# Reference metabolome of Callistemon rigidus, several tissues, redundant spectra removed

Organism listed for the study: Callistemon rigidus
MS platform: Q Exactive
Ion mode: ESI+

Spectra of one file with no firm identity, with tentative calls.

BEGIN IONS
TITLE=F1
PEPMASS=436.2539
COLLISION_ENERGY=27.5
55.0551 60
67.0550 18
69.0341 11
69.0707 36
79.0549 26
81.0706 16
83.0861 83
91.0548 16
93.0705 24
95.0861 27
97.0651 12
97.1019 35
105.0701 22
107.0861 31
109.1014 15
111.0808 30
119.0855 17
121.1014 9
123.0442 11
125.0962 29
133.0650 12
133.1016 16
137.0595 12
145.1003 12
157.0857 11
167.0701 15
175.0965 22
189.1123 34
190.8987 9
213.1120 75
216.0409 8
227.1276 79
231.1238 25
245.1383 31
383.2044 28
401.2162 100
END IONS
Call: Tentative composition C20H38NO9+.
Annotated peaks: 55.0551 = C4H7+; 67.0550 = C5H7+; 69.0341 = C4H5O+; 69.0707 = C5H9+; 79.0549 = C6H7+; 81.0706 = C6H9+; 83.0861 = C6H11+; 91.0548 = C7H7+; 93.0705 = C7H9+; 95.0861 = C7H11+; 97.0651 = C6H9O+; 97.1019 = C7H13+; 105.0701 = C8H9+; 107.0861 = C8H11+; 109.1014 = C8H13+; 111.0808 = C7H11O+; 119.0855 = C9H11+; 121.1014 = C9H13+; 123.0442 = C7H7O2+; 125.0962 = C8H13O+; 133.0650 = C9H9O+; 133.1016 = C10H13+; 137.0595 = C8H9O2+; 157.0857 = C8H13O3+; 167.0701 = C9H11O3+; 175.0965 = C8H15O4+; 189.1123 = C9H17O4+; 213.1120 = C11H17O4+; 227.1276 = C12H19O4+; 231.1238 = C11H19O5+; 245.1383 = C12H21O5+ loss of C8H17NO4; 401.2162 = C20H33O8+ loss of H2O + NH3

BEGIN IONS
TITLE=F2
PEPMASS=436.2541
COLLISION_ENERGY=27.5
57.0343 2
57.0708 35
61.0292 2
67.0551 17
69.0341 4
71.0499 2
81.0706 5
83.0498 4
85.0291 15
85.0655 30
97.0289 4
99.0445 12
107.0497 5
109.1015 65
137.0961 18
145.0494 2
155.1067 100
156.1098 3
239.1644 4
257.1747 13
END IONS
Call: Low-mass fragments fit 155.1067 C9H15O2+, 137.0961 C9H13O+, 109.1015 C8H13+, 99.0445 C5H7O2+, 85.0655 C5H9O+, 85.0291 C4H5O2+. No confident formula. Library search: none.

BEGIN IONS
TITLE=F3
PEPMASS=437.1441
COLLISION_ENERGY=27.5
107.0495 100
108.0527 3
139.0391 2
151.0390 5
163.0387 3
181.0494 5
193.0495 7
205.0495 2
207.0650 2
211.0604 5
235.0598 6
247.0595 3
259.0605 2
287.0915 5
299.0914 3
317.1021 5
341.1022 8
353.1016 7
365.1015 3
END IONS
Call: [M+H]+ of C21H24O10; probably Nothofagin, O=C(CCc1ccc(O)cc1)c1c(O)cc(O)c(C2OC(CO)C(O)C(O)C2O)c1O or a near isomer. (p = 0.73).
Possible structures for C21H24O10 [M+H]+ (probability): Nothofagin, O=C(CCc1ccc(O)cc1)c1c(O)cc(O)c(C2OC(CO)C(O)C(O)C2O)c1O, p=47%; Phloridzin, O=C(CCc1ccc(O)cc1)c1c(O)cc(O)cc1OC1OC(CO)C(O)C(O)C1O, p=3%; something else, p=50%
Annotated peaks: 107.0495 = C7H7O+; 151.0390 = C8H7O3+; 181.0494 = C9H9O4+; 193.0495 = C10H9O4+; 211.0604 = C10H11O5+; 235.0598 = C12H11O5+; 287.0915 = C16H15O5+ loss of C5H10O5; 317.1021 = C17H17O6+ loss of C4H8O4; 341.1022 = C19H17O6+ loss of C2H8O4; 353.1016 = C20H17O6+ loss of CH8O4

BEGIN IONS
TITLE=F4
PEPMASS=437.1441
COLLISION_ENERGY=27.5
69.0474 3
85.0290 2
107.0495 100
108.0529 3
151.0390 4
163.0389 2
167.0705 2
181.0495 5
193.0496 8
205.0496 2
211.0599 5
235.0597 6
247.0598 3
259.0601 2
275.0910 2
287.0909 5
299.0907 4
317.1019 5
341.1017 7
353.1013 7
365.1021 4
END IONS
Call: [M+H]+ of C21H24O10; probably Nothofagin, O=C(CCc1ccc(O)cc1)c1c(O)cc(O)c(C2OC(CO)C(O)C(O)C2O)c1O or a near isomer. Likely class: Linear 1,3-diarylpropanoids. (p = 0.73).
Possible structures for C21H24O10 [M+H]+ (probability): Nothofagin, O=C(CCc1ccc(O)cc1)c1c(O)cc(O)c(C2OC(CO)C(O)C(O)C2O)c1O, p=47%; Phloridzin, O=C(CCc1ccc(O)cc1)c1c(O)cc(O)cc1OC1OC(CO)C(O)C(O)C1O, p=3%; something else, p=50%
Annotated peaks: 107.0495 = C7H7O+; 151.0390 = C8H7O3+; 181.0495 = C9H9O4+; 193.0496 = C10H9O4+; 211.0599 = C10H11O5+; 235.0597 = C12H11O5+; 287.0909 = C16H15O5+ loss of C5H10O5; 317.1019 = C17H17O6+ loss of C4H8O4; 341.1017 = C19H17O6+ loss of C2H8O4; 353.1013 = C20H17O6+ loss of CH8O4

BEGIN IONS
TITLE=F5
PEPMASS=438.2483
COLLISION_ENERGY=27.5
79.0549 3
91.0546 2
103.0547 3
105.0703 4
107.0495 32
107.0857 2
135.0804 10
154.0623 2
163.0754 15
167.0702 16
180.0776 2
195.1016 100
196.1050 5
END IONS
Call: C23H36NO7+; most likely C23H32O7 as [M+NH4]+. No structure assigned. (p = 0.86).
Annotated peaks: 105.0703 = C8H9+; 107.0495 = C7H7O+; 135.0804 = C9H11O+; 163.0754 = C10H11O2+; 167.0702 = C9H11O3+; 195.1016 = C11H15O3+

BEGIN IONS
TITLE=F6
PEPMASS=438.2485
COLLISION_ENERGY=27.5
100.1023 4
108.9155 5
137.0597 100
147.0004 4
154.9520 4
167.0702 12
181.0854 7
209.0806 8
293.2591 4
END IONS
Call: Tentative composition C23H36NO7+. (p = 0.73).
Annotated peaks: 137.0597 = C8H9O2+; 167.0702 = C9H11O3+; 181.0854 = C10H13O3+; 209.0806 = C11H13O4+

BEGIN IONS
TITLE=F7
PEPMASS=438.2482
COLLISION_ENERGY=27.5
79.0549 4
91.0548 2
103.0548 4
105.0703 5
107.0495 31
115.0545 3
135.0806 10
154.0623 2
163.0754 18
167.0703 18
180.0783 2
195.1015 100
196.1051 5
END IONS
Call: C23H36NO7+; most likely C23H32O7 as [M+NH4]+. No structure assigned. (p = 0.86).
Annotated peaks: 105.0703 = C8H9+; 107.0495 = C7H7O+; 135.0806 = C9H11O+; 163.0754 = C10H11O2+; 167.0703 = C9H11O3+; 195.1015 = C11H15O3+

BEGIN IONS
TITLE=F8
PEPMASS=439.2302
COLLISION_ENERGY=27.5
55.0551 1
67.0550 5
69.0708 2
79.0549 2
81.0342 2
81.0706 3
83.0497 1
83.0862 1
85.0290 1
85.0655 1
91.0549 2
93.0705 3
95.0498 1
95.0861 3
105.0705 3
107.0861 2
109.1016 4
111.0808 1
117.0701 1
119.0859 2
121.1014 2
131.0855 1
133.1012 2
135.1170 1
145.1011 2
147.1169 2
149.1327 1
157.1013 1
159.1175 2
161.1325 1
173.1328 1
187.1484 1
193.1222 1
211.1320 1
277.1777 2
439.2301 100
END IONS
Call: Neutral losses: C6H10O5 to 277.1777. Low-mass fragments fit 173.1328 C13H17+, 161.1325 C12H17+, 159.1175 C12H15+, 157.1013 C12H13+, 149.1327 C11H17+, 147.1169 C11H15+, 145.1011 C11H13+, 135.1170 C10H15+, 133.1012 C10H13+, 131.0855 C10H11+, 121.1014 C9H13+, 119.0859 C9H11+, 117.0701 C9H9+, 111.0808 C7H11O+, 109.1016 C8H13+, 107.0861 C8H11+, 105.0705 C8H9+, 95.0861 C7H11+, 95.0498 C6H7O+, 93.0705 C7H9+, 91.0549 C7H7+, 85.0655 C5H9O+, 85.0290 C4H5O2+, 83.0862 C6H11+, 83.0497 C5H7O+, 81.0706 C6H9+, 81.0342 C5H5O+, 79.0549 C6H7+. No confident formula. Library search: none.

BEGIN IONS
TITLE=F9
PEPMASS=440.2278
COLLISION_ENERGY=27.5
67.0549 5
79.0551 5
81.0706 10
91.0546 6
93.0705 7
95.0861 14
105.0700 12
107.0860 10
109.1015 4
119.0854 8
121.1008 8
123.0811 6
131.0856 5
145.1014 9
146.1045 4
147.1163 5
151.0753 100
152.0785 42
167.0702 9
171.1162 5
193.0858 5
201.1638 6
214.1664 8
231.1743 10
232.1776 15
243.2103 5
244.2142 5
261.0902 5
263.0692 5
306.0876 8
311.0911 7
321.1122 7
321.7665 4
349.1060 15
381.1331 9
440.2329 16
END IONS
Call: Low-mass fragments fit 145.1014 C11H13+, 123.0811 C8H11O+, 121.1008 C9H13+, 119.0854 C9H11+, 107.0860 C8H11+, 105.0700 C8H9+, 95.0861 C7H11+, 93.0705 C7H9+, 91.0546 C7H7+. No confident formula. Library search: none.

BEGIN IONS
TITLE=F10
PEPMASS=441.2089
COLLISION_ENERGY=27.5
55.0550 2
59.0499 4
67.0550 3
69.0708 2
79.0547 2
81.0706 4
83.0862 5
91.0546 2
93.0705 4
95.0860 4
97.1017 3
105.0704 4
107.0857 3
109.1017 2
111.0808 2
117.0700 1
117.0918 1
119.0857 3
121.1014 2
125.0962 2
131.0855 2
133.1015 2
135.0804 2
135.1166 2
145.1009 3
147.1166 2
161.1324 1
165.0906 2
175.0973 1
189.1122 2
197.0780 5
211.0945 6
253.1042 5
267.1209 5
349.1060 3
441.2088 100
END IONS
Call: Low-mass fragments fit 161.1324 C12H17+, 147.1166 C11H15+, 145.1009 C11H13+, 135.1166 C10H15+, 135.0804 C9H11O+, 133.1015 C10H13+, 131.0855 C10H11+, 125.0962 C8H13O+, 121.1014 C9H13+, 119.0857 C9H11+, 117.0918 C6H13O2+, 117.0700 C9H9+, 111.0808 C7H11O+, 109.1017 C8H13+, 107.0857 C8H11+, 105.0704 C8H9+, 97.1017 C7H13+, 95.0860 C7H11+, 93.0705 C7H9+, 91.0546 C7H7+, 83.0862 C6H11+, 79.0547 C6H7+. Candidate ion formulas, none certain: C20H34NaO9+, score 0.16. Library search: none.

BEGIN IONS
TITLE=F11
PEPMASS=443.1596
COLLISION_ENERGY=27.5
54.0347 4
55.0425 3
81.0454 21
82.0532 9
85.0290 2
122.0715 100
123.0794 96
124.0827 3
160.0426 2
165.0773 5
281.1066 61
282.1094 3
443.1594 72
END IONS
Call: Tentative composition C18H27N4O7S+. (p = 0.67).
Possible structures for C18H26N4O7S [M+H]+ (probability): Cc1ncc(Cn2c(C)c(CCOC3OC(CO)C(O)C(O)C3O)sc2=O)c(N)n1 (in silico), p=17%; something else, p=83%
Annotated peaks: 81.0454 = C4H5N2+; 122.0715 = C6H8N3+; 123.0794 = C6H9N3+•; 165.0773 = C7H9N4O+; 281.1066 = C12H17N4O2S+ loss of C6H10O5; 443.1594 = precursor

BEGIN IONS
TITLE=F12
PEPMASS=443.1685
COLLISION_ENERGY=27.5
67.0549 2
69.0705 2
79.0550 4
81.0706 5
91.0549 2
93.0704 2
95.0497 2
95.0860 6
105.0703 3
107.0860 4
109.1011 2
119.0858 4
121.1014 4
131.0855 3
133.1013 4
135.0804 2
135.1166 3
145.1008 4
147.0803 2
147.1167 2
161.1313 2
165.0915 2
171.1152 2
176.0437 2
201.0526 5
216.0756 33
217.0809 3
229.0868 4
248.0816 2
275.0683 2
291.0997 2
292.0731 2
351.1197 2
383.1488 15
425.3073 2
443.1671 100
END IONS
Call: Neutral losses: C2H4O2 to 383.1488. Low-mass fragments fit 165.0915 C10H13O2+, 147.1167 C11H15+, 145.1008 C11H13+, 135.1166 C10H15+, 135.0804 C9H11O+, 133.1013 C10H13+, 131.0855 C10H11+, 121.1014 C9H13+, 119.0858 C9H11+, 109.1011 C8H13+, 107.0860 C8H11+, 105.0703 C8H9+, 95.0860 C7H11+, 95.0497 C6H7O+, 93.0704 C7H9+, 91.0549 C7H7+, 69.0705 C5H9+, 67.0549 C5H7+. No confident formula. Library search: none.

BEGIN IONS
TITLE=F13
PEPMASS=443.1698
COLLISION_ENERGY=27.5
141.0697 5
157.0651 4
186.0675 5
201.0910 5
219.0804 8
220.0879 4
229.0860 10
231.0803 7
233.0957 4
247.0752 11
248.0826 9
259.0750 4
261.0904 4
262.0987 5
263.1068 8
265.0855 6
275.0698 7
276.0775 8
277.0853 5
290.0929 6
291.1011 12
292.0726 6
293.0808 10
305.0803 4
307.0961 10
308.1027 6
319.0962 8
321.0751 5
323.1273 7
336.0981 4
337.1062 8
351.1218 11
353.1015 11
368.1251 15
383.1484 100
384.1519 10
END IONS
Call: C24H27O8+; most likely C24H26O8 as [M+H]+. No structure assigned. (p = 0.71).
Annotated peaks: 141.0697 = C11H9+; 157.0651 = C11H9O+; 201.0910 = C13H13O2+; 219.0804 = C16H11O+; 229.0860 = C14H13O3+; 231.0803 = C17H11O+; 247.0752 = C17H11O2+ loss of C7H16O6; 261.0904 = C18H13O2+ loss of C6H14O6; 263.1068 = C18H15O2+ loss of C6H12O6; 265.0855 = C17H13O3+ loss of C7H14O5; 277.0853 = C18H13O3+ loss of C6H14O5; 291.1011 = C19H15O3+ loss of C5H12O5; 293.0808 = C18H13O4+ loss of C6H14O4; 307.0961 = C19H15O4+ loss of C5H12O4; 323.1273 = C20H19O4+ loss of C4H8O4; 353.1015 = C20H17O6+ loss of C4H10O2; 368.1251 = C21H20O6+•; 383.1484 = C22H23O6+ loss of C2H4O2

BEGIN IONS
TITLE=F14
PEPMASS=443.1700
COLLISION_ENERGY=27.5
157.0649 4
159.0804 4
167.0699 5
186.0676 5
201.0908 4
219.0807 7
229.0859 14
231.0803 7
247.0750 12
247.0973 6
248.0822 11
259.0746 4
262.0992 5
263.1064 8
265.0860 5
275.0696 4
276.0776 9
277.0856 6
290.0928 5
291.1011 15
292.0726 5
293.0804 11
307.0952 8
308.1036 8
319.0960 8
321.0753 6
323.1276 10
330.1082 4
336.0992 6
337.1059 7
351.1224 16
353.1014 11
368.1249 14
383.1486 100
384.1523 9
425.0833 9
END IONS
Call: C24H27O8+; most likely C24H26O8 as [M+H]+. No structure assigned. (p = 0.71).
Annotated peaks: 157.0649 = C11H9O+; 159.0804 = C11H11O+; 167.0699 = C9H11O3+; 201.0908 = C13H13O2+; 219.0807 = C16H11O+; 229.0859 = C14H13O3+; 231.0803 = C17H11O+; 247.0750 = C17H11O2+ loss of C7H16O6; 247.0973 = C14H15O4+ loss of C10H12O4; 263.1064 = C18H15O2+ loss of C6H12O6; 265.0860 = C17H13O3+ loss of C7H14O5; 277.0856 = C18H13O3+ loss of C6H14O5; 291.1011 = C19H15O3+ loss of C5H12O5; 293.0804 = C18H13O4+ loss of C6H14O4; 323.1276 = C20H19O4+ loss of C4H8O4; 351.1224 = C21H19O5+ loss of C3H8O3; 353.1014 = C20H17O6+ loss of C4H10O2; 368.1249 = C21H20O6+•; 383.1486 = C22H23O6+ loss of C2H4O2

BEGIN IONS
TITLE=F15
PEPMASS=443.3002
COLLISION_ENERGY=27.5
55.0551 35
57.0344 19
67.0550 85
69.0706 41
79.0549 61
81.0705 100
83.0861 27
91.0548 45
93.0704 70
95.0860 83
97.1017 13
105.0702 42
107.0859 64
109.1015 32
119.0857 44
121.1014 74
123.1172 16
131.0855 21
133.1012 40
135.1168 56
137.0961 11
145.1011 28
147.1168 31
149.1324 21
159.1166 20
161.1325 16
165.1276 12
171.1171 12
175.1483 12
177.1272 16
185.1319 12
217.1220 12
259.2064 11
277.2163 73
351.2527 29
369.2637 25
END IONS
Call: Low-mass fragments fit 171.1171 C13H15+, 165.1276 C11H17O+, 161.1325 C12H17+, 159.1166 C12H15+, 149.1324 C11H17+, 147.1168 C11H15+, 145.1011 C11H13+, 137.0961 C9H13O+, 135.1168 C10H15+, 133.1012 C10H13+, 131.0855 C10H11+, 123.1172 C9H15+, 121.1014 C9H13+, 119.0857 C9H11+, 109.1015 C8H13+, 107.0859 C8H11+, 105.0702 C8H9+, 97.1017 C7H13+, 95.0860 C7H11+, 93.0704 C7H9+, 91.0548 C7H7+, 83.0861 C6H11+, 81.0705 C6H9+, 79.0549 C6H7+. No confident formula. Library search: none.

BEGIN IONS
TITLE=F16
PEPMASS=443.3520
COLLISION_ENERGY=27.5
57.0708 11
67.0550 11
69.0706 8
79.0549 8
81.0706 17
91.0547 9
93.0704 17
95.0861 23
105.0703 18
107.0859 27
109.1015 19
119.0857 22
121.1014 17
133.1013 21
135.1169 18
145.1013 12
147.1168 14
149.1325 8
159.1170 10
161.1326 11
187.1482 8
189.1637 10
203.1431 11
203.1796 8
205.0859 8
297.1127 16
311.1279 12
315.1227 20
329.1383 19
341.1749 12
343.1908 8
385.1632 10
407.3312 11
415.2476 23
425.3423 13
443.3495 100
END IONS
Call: C29H47O3+; most likely C29H46O3 as [M+H]+. No structure assigned. (p = 0.84).
Annotated peaks: 57.0708 = C4H9+; 67.0550 = C5H7+; 69.0706 = C5H9+; 79.0549 = C6H7+; 81.0706 = C6H9+; 91.0547 = C7H7+; 93.0704 = C7H9+; 95.0861 = C7H11+; 105.0703 = C8H9+; 107.0859 = C8H11+; 109.1015 = C8H13+; 119.0857 = C9H11+; 121.1014 = C9H13+; 133.1013 = C10H13+; 135.1169 = C10H15+; 145.1013 = C11H13+; 147.1168 = C11H15+; 149.1325 = C11H17+; 159.1170 = C12H15+; 161.1326 = C12H17+; 187.1482 = C14H19+; 189.1637 = C14H21+; 203.1431 = C14H19O+; 203.1796 = C15H23+; 205.0859 = C12H13O3+; 407.3312 = C29H43O+ loss of 2 H2O; 425.3423 = C29H45O2+ loss of H2O; 443.3495 = precursor
